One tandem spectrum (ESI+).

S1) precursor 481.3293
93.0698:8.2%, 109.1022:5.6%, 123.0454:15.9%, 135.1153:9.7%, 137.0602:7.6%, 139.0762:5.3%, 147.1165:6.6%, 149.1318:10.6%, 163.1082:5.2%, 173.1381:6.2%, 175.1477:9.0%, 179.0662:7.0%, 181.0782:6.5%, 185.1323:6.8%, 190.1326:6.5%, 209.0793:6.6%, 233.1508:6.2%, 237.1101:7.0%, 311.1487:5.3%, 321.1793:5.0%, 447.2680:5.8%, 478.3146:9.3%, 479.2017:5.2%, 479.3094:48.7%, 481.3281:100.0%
Ion formula probably C29H46NaO4+. This ion alone may not settle the call. RT 6.4 min.

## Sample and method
Organism or sample type: Ceratotherium simum simum
MS platform: maXis
Preparation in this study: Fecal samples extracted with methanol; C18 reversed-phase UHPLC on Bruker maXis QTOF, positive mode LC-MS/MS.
Material: feces
Method: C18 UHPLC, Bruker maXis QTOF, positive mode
Extract: methanol
Project: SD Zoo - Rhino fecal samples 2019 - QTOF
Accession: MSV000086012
